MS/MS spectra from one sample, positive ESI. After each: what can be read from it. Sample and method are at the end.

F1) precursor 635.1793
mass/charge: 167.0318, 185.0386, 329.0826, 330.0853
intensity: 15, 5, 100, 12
assignment: C6H8NaO4+, -, C21H13O4+, -
Which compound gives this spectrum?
Best ion formula, uncertain: C24H36NaO18+. Estimated probability 0.66. RT = 0.4 min

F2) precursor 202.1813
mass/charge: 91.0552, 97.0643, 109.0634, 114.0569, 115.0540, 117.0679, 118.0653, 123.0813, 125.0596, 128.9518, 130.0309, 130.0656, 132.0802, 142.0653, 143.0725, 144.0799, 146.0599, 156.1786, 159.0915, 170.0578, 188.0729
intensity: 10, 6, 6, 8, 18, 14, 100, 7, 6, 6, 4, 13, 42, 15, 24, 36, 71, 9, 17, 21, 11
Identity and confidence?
No confident match or formula. RT = 1.1 min

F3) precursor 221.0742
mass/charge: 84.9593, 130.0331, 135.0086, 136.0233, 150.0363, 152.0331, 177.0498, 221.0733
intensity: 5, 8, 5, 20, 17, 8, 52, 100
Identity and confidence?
Best ion formula, uncertain: C11H13N2OS+. The call may need more than this one scan. RT = 3.4 min

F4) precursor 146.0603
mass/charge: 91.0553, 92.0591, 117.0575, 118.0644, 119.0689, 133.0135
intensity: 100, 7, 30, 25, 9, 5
assignment: C7H7+ loss of C2HNO, -, C8H7N+•, C8H8N+ loss of CO, -, -
Best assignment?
Best ion formula, uncertain: C9H8NO+. May be an in-source fragment. Estimated probability 0.71. RT = 3.7 min

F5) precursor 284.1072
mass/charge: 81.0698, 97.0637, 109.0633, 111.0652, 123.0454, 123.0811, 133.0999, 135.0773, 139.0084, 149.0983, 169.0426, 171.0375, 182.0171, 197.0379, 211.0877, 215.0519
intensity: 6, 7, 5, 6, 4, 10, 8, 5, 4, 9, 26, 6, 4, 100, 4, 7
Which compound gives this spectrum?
Ranked ion formulas (unconfirmed): C12H18N3O3S+ (score 0.31, explains 72%). Low-mass fragments fit 123.0811 C8H11O+, 81.0698 C6H9+. RT = 4.2 min

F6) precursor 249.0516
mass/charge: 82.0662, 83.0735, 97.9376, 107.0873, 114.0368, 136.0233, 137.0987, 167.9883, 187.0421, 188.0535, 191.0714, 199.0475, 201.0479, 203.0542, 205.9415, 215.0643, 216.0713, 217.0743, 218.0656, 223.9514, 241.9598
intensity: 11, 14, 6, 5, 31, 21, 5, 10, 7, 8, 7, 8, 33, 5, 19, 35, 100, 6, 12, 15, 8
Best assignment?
Ranked ion formulas (unconfirmed): C12H13N2S2+ (score 0.44, explains 44%). Losses from the precursor: H2S to 215.0643, CH4S to 201.0479. RT = 4.4 min

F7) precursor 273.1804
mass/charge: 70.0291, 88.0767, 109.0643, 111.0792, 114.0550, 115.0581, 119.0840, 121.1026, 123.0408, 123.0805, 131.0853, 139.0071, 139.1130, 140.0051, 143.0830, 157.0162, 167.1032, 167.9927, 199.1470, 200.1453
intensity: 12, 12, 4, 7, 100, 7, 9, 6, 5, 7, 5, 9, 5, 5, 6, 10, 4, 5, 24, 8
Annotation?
Ranked ion formulas (unconfirmed): C13H25N2O4+ (score 0.09, explains 40%). Low-mass fragments fit 123.0805 C8H11O+, 114.0550 C5H8NO2+, 70.0291 C3H4NO+. RT = 4.8 min

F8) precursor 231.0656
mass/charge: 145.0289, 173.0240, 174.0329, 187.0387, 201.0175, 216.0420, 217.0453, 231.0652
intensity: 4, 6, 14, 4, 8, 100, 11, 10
assignment: C9H5O2+ loss of C4H6O2, -, -, -, -, C12H8O4+•, -, C13H11O4+ precursor
Identity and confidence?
Best ion formula, uncertain: C13H11O4+. The call may need more than this one scan. Estimated probability 0.81. RT = 5.2 min.
Candidates for C13H10O4 [M+H]+, with the chance of each: 1-(4-methoxyfuro[2,3-f][1]benzofuran-8-yl)ethanone, COc1c2ccoc2c(C(C)=O)c2ccoc12: 0.07 | Coriandrin, COc1c2ccoc2cc2cc(C)oc(=O)c12: 0.06 | Visnagin, COc1c2ccoc2cc2oc(C)cc(=O)c12: 0.03 | something else: 0.84

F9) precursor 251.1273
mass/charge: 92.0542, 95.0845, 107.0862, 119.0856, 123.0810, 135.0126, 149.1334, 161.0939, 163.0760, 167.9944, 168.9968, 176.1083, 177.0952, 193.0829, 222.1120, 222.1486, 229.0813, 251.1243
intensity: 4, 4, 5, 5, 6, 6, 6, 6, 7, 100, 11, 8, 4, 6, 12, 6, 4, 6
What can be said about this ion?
Low-mass fragments fit 123.0810 C8H11O+, 119.0856 C9H11+, 107.0862 C8H11+. RT = 5.6 min

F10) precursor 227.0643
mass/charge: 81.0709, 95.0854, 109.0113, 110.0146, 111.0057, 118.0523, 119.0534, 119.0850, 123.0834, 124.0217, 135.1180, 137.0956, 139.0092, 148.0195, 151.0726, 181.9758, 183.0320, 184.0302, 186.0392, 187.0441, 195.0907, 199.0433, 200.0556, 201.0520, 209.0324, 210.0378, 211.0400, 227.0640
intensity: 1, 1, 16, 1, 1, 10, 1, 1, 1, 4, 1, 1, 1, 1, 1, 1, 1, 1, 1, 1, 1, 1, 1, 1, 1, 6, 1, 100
assignment: -, -, C6H5S+, -, -, C7H6N2+•, -, -, -, C6H6NS+, -, -, -, -, -, -, -, -, -, -, -, -, -, -, -, C13H8NS+ loss of NH3, -, C13H11N2S+ precursor
What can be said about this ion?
Likely formula C13H10N2S ([M+H]+, ion C13H11N2S+). Estimated probability 0.89. RT = 5.6 min.
Candidates for C13H10N2S [M+H]+, with the chance of each: 4-(1,3-benzothiazol-2-yl)aniline, Nc1ccc(-c2nc3ccccc3s2)cc1: 0.31 | something else: 0.69

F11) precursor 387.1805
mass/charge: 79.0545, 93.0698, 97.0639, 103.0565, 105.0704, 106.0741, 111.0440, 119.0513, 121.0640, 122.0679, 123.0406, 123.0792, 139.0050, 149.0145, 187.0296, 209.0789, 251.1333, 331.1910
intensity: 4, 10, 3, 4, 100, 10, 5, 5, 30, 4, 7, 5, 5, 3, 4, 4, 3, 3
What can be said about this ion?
Low-mass fragments fit 111.0440 C6H7O2+, 105.0704 C8H9+, 93.0698 C7H9+. RT = 5.8 min

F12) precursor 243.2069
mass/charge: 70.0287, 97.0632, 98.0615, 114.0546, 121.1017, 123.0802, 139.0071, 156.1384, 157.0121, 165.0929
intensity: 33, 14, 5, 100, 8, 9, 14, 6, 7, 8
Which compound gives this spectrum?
Ranked ion formulas (unconfirmed): C13H27N2O2+ (score 0.64, explains 61%). If right, neutral C13H26N2O2, [M+H]+. Under C13H27N2O2+: assigned ions: 156.1384 C9H18NO+, 123.0802 C8H11O+, 121.1017 C9H13+, 114.0546 C5H8NO2+, 70.0287 C3H4NO+. RT = 5.9 min

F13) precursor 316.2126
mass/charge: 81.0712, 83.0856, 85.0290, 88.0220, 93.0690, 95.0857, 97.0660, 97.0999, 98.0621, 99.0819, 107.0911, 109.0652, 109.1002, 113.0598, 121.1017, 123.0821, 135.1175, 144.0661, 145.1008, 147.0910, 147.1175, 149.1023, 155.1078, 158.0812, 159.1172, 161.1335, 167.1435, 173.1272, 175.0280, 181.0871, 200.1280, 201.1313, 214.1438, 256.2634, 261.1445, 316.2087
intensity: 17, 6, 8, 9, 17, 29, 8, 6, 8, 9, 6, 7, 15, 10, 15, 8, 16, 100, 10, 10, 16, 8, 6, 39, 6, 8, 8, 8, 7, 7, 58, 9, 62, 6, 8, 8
assignment: -, C6H11+, C4H5O2+, -, C7H9+, C7H11+, -, -, -, -, -, C7H9O+, -, C6H9O2+, C9H13+, -, C10H15+, C6H10NO3+, C11H13+, -, C11H15+, -, C9H15O2+, C7H12NO3+, C12H15+, C12H17+, C11H19O+, -, -, -, C10H18NO3+, -, C11H20NO3+, -, -, C16H30NO5+ precursor
Annotation?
Best ion formula, uncertain: C16H30NO5+. Estimated probability 0.70. RT = 6.4 min

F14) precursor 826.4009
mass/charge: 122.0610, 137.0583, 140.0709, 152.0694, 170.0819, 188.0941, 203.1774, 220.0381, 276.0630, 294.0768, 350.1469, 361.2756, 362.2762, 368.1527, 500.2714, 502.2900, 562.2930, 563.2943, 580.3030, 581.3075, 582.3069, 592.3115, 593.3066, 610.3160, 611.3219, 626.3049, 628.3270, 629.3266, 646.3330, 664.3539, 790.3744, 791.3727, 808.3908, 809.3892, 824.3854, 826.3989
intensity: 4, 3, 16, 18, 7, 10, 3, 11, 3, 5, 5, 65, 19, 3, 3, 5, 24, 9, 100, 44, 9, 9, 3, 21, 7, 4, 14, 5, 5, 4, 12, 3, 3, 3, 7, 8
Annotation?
Low-mass fragments fit 170.0819 C8H12NO3+, 140.0709 C7H10NO2+. RT = 6.5 min

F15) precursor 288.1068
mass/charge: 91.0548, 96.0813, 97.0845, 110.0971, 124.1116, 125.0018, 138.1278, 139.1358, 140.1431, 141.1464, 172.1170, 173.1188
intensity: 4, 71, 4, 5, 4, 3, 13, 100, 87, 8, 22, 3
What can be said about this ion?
Ranked ion formulas (unconfirmed): C16H18NO2S+ (score 0.09, explains 63%). Low-mass fragments fit 96.0813 C6H10N+. RT = 6.8 min

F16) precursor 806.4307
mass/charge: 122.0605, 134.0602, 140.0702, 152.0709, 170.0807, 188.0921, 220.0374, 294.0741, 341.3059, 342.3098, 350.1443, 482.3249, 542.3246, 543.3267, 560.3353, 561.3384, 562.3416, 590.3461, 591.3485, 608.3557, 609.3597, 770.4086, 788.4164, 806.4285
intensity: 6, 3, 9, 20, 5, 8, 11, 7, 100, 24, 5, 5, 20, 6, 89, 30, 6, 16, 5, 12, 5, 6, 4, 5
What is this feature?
Low-mass fragments fit 152.0709 C8H10NO2+, 122.0605 C7H8NO+. RT = 7.2 min

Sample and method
Source given for the study: food metagenome
Acquired on: maXis
Run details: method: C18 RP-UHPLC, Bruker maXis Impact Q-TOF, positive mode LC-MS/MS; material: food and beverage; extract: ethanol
Study: Global Foodomics dataset 3500
Keywords: food
Repository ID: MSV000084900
